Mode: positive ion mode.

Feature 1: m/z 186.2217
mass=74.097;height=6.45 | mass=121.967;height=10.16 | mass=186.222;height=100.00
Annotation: Tentative composition C12H28N+. Eluted at 706 s.

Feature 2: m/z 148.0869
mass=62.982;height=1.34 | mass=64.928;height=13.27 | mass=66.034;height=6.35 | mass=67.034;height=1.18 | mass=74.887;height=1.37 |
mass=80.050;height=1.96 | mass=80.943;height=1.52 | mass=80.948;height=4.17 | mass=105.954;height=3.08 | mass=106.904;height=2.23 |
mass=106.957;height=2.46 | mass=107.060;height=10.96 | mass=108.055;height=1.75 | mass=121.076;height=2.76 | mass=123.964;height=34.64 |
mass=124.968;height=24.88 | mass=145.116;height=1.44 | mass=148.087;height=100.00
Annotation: Tentative composition C8H10N3+. Eluted at 707 s.

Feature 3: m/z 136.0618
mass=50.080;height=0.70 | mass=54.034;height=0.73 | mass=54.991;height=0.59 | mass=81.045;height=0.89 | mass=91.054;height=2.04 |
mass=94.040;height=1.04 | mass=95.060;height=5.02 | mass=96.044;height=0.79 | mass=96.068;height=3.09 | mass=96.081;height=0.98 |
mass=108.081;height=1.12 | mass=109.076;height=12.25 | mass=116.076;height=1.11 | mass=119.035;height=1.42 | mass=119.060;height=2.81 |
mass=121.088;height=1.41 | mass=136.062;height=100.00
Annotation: Ion formula C5H6N5+; adduct and structure open. Eluted at 707 s.

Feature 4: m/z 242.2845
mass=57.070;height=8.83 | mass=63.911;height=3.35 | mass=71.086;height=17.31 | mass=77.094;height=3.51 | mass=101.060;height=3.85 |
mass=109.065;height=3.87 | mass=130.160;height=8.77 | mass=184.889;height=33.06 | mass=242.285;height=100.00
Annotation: Ion formula C16H36N+; adduct and structure open. Eluted at 708 s.

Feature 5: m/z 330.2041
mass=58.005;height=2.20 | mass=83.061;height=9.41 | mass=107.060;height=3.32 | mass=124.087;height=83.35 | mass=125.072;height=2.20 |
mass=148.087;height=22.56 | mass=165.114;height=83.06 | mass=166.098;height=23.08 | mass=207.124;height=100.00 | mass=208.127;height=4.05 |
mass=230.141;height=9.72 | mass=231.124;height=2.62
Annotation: Tentative composition C16H24N7O+. Another ion of the same compound would help confirm this. (p = 0.74). Eluted at 709 s.
Assigned peaks: 230.141 C12H16N5+; 207.124 C10H15N4O+; 166.098 C8H12N3O+; 165.114 C8H13N4+; 148.087 C8H10N3+; 124.087 C6H10N3+; 83.061 C4H7N2+

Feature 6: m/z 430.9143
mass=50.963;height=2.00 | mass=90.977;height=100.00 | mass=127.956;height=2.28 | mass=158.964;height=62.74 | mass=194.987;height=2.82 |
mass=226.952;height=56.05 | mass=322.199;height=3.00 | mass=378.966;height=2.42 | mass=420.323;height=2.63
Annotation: Probably not a sample metabolite as such: salt cluster ion, C6H6O12Na7+. (p = 0.84). Eluted at 709 s.

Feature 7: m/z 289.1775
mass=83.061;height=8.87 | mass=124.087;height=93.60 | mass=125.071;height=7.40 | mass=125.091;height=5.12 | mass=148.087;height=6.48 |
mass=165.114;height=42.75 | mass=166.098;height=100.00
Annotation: C14H21N6O+; most likely C14H20N6O as [M+H]+. No structure assigned. This scan alone may not settle the call. (p = 0.88). Eluted at 710 s.
Assigned peaks: 166.098 C8H12N3O+; 165.114 C8H13N4+; 148.087 C8H10N3+; 125.071 C6H9N2O+; 124.087 C6H10N3+; 83.061 C4H7N2+

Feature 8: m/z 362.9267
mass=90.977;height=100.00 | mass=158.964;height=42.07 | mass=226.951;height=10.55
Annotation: Probably not a sample metabolite as such: salt cluster ion, C5H5O10Na6+. (p = 0.94). Eluted at 710 s.

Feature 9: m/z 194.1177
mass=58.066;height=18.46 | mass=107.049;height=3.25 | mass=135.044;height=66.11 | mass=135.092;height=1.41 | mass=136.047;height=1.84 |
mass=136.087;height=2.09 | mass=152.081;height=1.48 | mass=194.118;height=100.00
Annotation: [M]+ of C11H16NO2; best candidate, uncertain: (4-carboxyphenyl)methyl-trimethylazanium, C[N+](C)(C)Cc1ccc(C(=O)O)cc1. (p = 0.58). Eluted at 711 s.
Assigned peaks: 194.118 C11H16NO2+ precursor; 135.044 C8H7O2+ (loss of C3H9N); 107.049 C7H7O+ (loss of C4H9NO); 58.066 C3H8N+
Structure candidates for C11H16NO2 [M]+, most likely first: 58% (4-carboxyphenyl)methyl-trimethylazanium, C[N+](C)(C)Cc1ccc(C(=O)O)cc1; 6% (3-carboxyphenyl)methyl-trimethylazanium, C[N+](C)(C)Cc1cccc(C(=O)O)c1; 36% something else

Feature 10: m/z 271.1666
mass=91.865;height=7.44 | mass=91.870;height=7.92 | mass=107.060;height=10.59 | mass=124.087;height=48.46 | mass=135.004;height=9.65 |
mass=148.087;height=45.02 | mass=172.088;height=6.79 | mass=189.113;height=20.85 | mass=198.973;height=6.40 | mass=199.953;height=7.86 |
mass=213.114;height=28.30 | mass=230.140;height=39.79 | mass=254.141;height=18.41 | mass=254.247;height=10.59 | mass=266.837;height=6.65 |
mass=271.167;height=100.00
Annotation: Tentative composition C14H19N6+. (p = 0.58). Eluted at 711 s.
Assigned peaks: 271.167 C14H19N6+ precursor; 254.141 C14H16N5+ (loss of NH3); 230.140 C12H16N5+ (loss of C2H3N); 213.114 C12H13N4+ (loss of C2H6N2); 189.113 C10H13N4+ (loss of C4H6N2); 172.088 C10H10N3+ (loss of C4H9N3); 148.087 C8H10N3+; 124.087 C6H10N3+; 107.060 C6H7N2+

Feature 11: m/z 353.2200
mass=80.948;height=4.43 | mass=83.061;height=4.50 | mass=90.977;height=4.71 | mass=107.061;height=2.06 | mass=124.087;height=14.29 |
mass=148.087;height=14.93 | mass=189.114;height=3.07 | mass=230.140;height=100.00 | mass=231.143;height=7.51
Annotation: Probably not a sample metabolite as such: magnesium adduct ion, MgC13H35N3O4S+. This scan alone may not settle the call. (p = 0.69). Eluted at 714 s.

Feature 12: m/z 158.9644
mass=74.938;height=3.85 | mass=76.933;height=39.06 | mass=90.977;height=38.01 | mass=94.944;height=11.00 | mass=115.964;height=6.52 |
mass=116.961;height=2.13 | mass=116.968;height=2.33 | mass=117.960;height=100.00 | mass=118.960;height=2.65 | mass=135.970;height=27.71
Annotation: Likely inorganic or metal-containing ion. (p = 0.80). Eluted at 714 s.

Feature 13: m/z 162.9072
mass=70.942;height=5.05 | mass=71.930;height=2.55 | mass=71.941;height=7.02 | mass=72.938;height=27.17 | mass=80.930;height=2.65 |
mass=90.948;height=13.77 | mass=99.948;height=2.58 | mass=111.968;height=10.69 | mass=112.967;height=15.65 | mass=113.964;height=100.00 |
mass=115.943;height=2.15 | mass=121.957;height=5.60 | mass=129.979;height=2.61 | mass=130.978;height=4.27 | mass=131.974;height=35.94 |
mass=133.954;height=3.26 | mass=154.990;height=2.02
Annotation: Likely inorganic or metal-containing ion. (p = 0.80). Eluted at 714 s.

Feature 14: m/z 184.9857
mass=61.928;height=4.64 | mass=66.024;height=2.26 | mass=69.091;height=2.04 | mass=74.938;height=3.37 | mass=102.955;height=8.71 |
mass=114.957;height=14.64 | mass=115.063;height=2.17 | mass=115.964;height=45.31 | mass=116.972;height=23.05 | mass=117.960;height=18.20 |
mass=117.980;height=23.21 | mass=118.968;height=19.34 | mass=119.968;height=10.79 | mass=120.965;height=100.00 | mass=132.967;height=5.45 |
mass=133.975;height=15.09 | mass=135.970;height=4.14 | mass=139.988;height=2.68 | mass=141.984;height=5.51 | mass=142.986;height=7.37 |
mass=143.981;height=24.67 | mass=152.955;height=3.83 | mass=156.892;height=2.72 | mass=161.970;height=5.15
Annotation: Likely inorganic or metal-containing ion. (p = 0.80). Eluted at 715 s.

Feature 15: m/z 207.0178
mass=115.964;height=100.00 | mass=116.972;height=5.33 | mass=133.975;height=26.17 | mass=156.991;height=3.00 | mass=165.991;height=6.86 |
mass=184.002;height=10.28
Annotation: Likely inorganic or metal-containing ion. This scan alone may not settle the call. (p = 0.78). Eluted at 715 s.

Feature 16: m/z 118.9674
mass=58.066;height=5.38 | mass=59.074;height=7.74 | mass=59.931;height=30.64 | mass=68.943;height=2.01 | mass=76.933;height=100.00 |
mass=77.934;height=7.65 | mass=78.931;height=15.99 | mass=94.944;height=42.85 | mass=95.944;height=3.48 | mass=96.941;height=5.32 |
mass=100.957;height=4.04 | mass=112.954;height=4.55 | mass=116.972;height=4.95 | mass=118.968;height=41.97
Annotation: Likely inorganic or metal-containing ion. (p = 0.80). Eluted at 716 s.

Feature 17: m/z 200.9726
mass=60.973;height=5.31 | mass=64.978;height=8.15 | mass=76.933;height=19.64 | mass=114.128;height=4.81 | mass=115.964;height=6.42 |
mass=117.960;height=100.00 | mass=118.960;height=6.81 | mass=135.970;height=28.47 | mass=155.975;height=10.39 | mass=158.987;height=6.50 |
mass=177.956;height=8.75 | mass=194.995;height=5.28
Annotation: Likely inorganic or metal-containing ion. (p = 0.80). Eluted at 716 s.

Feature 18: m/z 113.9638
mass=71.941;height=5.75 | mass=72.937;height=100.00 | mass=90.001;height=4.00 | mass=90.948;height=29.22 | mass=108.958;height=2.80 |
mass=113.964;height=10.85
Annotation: Likely inorganic or metal-containing ion. (p = 0.80). Eluted at 717 s.

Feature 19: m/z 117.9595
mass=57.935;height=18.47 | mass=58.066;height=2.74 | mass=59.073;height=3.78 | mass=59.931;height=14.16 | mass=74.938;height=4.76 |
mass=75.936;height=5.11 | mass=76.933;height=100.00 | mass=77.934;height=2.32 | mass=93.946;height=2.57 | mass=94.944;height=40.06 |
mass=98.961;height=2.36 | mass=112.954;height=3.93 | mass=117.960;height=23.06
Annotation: Likely inorganic or metal-containing ion. (p = 0.80). Eluted at 717 s.

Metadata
Organism or sample type: Pseudomonas psychrophila
Mass spectrometer: Q Exactive
Preparation in this study: Bacterial SPE extracts; C18 reversed-phase UHPLC, Thermo Q Exactive, positive polarity LC-MS/MS.
Sample metadata: method: C18 RP, positive, Q Exactive
Project: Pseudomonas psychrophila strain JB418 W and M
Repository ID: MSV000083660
